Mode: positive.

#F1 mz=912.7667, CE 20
123.1231 64
133.1012 39
146.1039 50
149.1350 47
161.1348 40
173.1403 49
259.2029 51
261.2264 176
275.2395 39
337.2743 66 C21H37O3+
595.4778 156 C35H65NO6+•
597.4842 358
597.5090 160 C36H69O6+
598.4925 299 C39H66O4+•
599.4921 125 C38H65NO4+•
599.5128 93
767.6417 183 C49H85NO5+•
794.6433 110 C51H86O6+•
877.7244 999 C57H97O6+
878.6774 134
878.7340 469 C57H98O6+•
879.7441 236
Assignment: Best ion formula, uncertain: C57H102NO7+. RT 397 s.

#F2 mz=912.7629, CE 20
121.1031 50
133.1031 82
147.1161 59 C11H15+
177.1638 56 C13H21+
261.2271 107
317.2409 54
337.2340 62
337.2606 47
399.3611 49 C28H47O+
439.3727 50
523.4794 63
563.4694 54
597.4914 474
598.4813 180 C38H64NO4+
598.5084 109
599.5044 264 C39H67O4+
600.5219 76 C35H70NO6+
779.6252 50
877.7270 999 C57H97O6+
878.7316 924 C57H98O6+•
879.7009 83
879.7554 145
Assignment: Best ion formula, uncertain: C57H102NO7+. RT 397 s.

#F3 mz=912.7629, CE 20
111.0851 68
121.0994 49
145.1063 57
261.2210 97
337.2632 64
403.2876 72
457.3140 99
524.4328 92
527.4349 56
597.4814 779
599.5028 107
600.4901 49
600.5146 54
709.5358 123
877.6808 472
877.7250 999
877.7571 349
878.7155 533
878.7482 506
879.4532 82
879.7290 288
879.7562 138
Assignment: Composition C57H102NO7+; not identified further. This scan alone may not settle the call. RT 397 s.

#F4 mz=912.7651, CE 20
151.1517 50
163.1499 42
243.2332 43 C15H31O2+
261.2240 81
304.2243 50
309.2192 50
337.2745 56 C21H37O3+
393.2632 74 C23H37O5+
523.4380 80
597.3979 53
597.4882 474 C39H65O4+
598.4879 230
599.4116 33
599.4957 85
599.5168 60
600.4944 52
627.4495 34
860.7286 34
877.7309 999 C57H97O6+
878.7294 695
879.7278 174 C56H97NO6+•
879.7606 96
Assignment: Best ion formula, uncertain: C57H102NO7+. RT 398 s.

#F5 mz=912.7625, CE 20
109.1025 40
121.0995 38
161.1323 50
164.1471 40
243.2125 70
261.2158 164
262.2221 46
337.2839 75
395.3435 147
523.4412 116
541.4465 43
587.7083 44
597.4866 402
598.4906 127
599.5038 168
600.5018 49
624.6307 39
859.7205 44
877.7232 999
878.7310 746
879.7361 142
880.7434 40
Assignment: Best ion formula, uncertain: C57H102NO7+. This scan alone may not settle the call. RT 399 s.

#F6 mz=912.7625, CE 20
149.1373 63
243.2117 81 C18H27+
261.2193 96
317.2353 44
337.2773 155 C24H35N+•
341.2752 43
523.4482 50 C36H59O2+
523.4775 42
595.4729 35
597.4709 140 C35H65O7+
597.4942 385
598.4796 63
598.5059 174 C35H68NO6+
599.5023 279 C39H67O4+
600.4960 40
601.5021 47 C35H69O7+
682.5135 74
767.6208 34
877.7323 999 C57H97O6+
878.7370 758 C57H98O6+•
879.7328 163 C56H97NO6+•
879.7664 90
Assignment: Composition C57H102NO7+; not identified further. This scan alone may not settle the call. (p = 0.93). RT 399 s.

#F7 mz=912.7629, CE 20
109.1037 44
123.1180 48
243.2121 42 C18H27+
245.2342 81
261.2243 67
289.2521 40
317.2507 54
337.2676 71
523.4543 72
595.4654 41
597.4850 475 C39H65O4+
598.4748 54
598.4979 58
599.4924 133
599.5193 113
600.5136 73
601.5121 132
859.7037 76
877.7253 999 C57H97O6+
878.7303 789
879.7239 241
880.7433 43 C56H98NO6+
Assignment: Best ion formula, uncertain: C57H102NO7+. RT 400 s.

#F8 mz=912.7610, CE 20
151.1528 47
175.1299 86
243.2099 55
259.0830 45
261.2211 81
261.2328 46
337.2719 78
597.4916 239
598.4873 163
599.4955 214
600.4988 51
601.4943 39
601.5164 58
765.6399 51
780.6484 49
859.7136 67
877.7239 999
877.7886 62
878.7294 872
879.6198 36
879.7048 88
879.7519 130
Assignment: Composition C57H102NO7+; not identified further. This scan alone may not settle the call. RT 401 s.

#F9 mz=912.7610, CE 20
127.0682 55
173.1331 42 C13H17+
177.1521 53
233.1779 75
237.1621 42
243.2050 58
245.2316 55
261.2240 82
263.2401 69
317.2605 44
337.2726 68 C21H37O3+
485.3562 105
595.6647 113
597.4822 358
598.4922 155
599.4974 240
600.5045 51
601.5098 68
859.6996 49
877.7278 999 C57H97O6+
878.7260 782 C56H96NO6+
879.7355 262 C56H97NO6+•
Assignment: Composition C57H102NO7+; not identified further. Likely class: Glycerolipids. This scan alone may not settle the call. (p = 0.93). RT 401 s.

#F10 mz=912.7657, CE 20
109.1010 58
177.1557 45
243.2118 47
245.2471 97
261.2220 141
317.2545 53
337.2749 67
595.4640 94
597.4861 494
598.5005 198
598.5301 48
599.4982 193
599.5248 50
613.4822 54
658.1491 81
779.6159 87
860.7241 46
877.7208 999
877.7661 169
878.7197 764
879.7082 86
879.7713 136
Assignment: Best ion formula, uncertain: C57H102NO7+. RT 402 s.

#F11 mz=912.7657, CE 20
123.1178 44 C9H15+
149.1310 43
171.1166 41 C13H15+
261.2161 55
261.2299 57
303.2179 88 C16H31O5+
337.2821 90
383.3275 83
523.4420 43
597.4758 390
598.4915 135
599.4943 89
599.5253 87 C36H71O6+
600.4950 116
601.5221 59 C39H69O4+
796.7842 58
804.6924 53
860.7267 83
877.7308 999 C57H97O6+
878.7284 679
879.7287 140 C56H97NO6+•
879.7639 130
Assignment: Best ion formula, uncertain: C57H102NO7+. (p = 0.82). RT 402 s.

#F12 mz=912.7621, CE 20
111.0526 58
135.1212 66
137.1463 56
149.1332 73 C11H17+
241.1758 121
243.2224 80
259.2135 84
261.2209 92 C18H29O+
271.2427 59 C20H31+
317.2491 93 C21H33O2+
337.2753 75 C21H37O3+
492.6883 186
523.4421 62
539.4460 119 C36H59O3+
543.4578 99
597.4886 472 C39H65O4+
599.5058 278 C39H67O4+
600.5005 139 C38H66NO4+
877.6597 92
877.7241 999 C57H97O6+
878.7305 801
879.7245 378
Assignment: Best ion formula, uncertain: C57H102NO7+. RT 402 s.

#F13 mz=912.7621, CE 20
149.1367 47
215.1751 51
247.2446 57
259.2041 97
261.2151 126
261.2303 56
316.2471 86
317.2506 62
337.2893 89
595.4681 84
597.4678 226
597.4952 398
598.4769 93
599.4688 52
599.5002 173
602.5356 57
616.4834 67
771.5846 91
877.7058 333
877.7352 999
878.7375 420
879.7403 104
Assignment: Best ion formula, uncertain: C57H102NO7+. This scan alone may not settle the call. RT 402 s.

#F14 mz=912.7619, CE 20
109.1039 45
147.1221 75
149.1156 47
226.9441 50
259.2152 65
260.2069 50
261.2201 108 C18H29O+
337.2648 99
426.3853 50
595.4156 74
597.4906 357 C39H65O4+
598.4837 112 C38H64NO4+
598.5238 113
599.5062 267 C39H67O4+
600.5126 144 C39H68O4+•
601.4965 171
861.6704 76
861.6984 99
877.7306 999 C57H97O6+
878.7064 582
878.7383 593 C57H98O6+•
879.7332 223
Assignment: Best ion formula, uncertain: C57H102NO7+. RT 403 s.

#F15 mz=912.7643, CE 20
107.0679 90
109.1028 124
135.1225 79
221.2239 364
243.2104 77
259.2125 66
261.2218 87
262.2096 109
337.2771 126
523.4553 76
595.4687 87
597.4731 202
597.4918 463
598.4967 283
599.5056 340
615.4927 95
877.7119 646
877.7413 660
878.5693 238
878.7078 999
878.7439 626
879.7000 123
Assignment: Composition C57H102NO7+; not identified further. This scan alone may not settle the call. RT 403 s.

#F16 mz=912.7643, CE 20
123.1178 168 C9H15+
149.1851 189
245.2323 78
259.2051 151 C18H27O+
261.2252 220
304.8599 75
375.3332 285
595.4855 77
596.4660 131 C38H62NO4+
596.4982 72
597.4666 223
597.4984 409
598.4924 202 C39H66O4+•
599.4887 180 C35H67O7+
599.5163 153
601.5079 64
602.5449 72
877.7236 853 C57H97O6+
877.7633 277
878.7319 999 C57H98O6+•
879.5326 188
879.7423 396
Assignment: Best ion formula, uncertain: C57H102NO7+. (p = 0.76). RT 403 s.

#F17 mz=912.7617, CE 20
135.1224 213
163.1498 140
187.1592 125
193.1468 150 C12H19NO+•
261.2255 160
315.2395 140
317.2607 209
504.4253 185 C28H58NO6+
513.3628 215
571.4912 227 C34H67O6+
595.4610 124 C38H61NO4+•
597.4879 518 C39H65O4+
598.4896 301
599.4971 221
602.5101 134
794.7032 498 C52H92NO4+
877.6277 247
877.7263 999 C57H97O6+
878.7285 972
879.6923 203
879.7358 479 C56H97NO6+•
889.3190 138
Assignment: Best ion formula, uncertain: C57H102NO7+. This scan alone may not settle the call. (p = 0.75). RT 404 s.

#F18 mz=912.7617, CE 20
109.1023 104
138.1413 113
161.0857 59
219.2201 78
243.2095 62 C18H27+
259.2144 95
261.2184 78
335.2570 79 C21H35O3+
337.2834 59
371.3038 212
505.4597 71 C33H61O3+
595.4883 88
597.4836 286
599.4882 333 C35H67O7+
615.4763 58
877.7320 999 C57H97O6+
878.6950 136
878.7396 453 C57H98O6+•
879.7333 187 C56H97NO6+•
879.7648 60
880.7322 143
880.7713 62
Assignment: Best ion formula, uncertain: C57H102NO7+. (p = 0.76). RT 404 s.

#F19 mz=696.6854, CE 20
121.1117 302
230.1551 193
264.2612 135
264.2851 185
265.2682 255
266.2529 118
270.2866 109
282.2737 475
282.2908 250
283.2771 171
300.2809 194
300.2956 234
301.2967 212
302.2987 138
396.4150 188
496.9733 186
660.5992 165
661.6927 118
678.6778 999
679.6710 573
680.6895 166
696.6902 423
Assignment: C44H90NO4+; most likely C44H89NO4 as [M+H]+. No structure assigned. RT 410 s.

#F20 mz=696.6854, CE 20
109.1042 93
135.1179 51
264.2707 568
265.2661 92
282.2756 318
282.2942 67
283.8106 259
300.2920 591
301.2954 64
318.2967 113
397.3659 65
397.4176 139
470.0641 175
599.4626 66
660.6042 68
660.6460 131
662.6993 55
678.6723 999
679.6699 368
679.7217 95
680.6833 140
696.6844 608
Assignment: Best ion formula, uncertain: C44H90NO4+. This scan alone may not settle the call. RT 410 s.

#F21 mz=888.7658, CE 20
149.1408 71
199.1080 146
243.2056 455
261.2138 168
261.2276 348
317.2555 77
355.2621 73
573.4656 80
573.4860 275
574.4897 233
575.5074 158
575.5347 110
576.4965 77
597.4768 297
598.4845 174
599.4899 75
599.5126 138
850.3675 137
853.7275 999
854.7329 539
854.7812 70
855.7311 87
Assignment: Best ion formula, uncertain: C55H102NO7+. This scan alone may not settle the call. RT 410 s.

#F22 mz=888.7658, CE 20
163.1503 68
243.2047 76
261.2155 259
261.2285 94
478.3866 109
573.4843 242
573.5129 154 C37H67NO3+•
574.4943 238 C37H66O4+•
575.5035 213 C37H67O4+
576.4985 127 C36H66NO4+
597.4830 226
597.5045 197
598.4975 363 C39H66O4+•
599.4894 75
599.5177 74
615.5140 75
835.7122 82
837.7696 100
853.7276 999 C55H97O6+
854.7132 259
854.7490 325
855.7471 162
Assignment: Best ion formula, uncertain: C55H102NO7+. (p = 0.56). RT 411 s.

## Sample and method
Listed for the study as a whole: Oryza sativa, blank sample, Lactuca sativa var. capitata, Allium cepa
Instrument: Waters Xevo G2 Q-Tof
This injection: organism: Oryza sativa; tissue: caryopsis; cultivar: Koshihikari
Data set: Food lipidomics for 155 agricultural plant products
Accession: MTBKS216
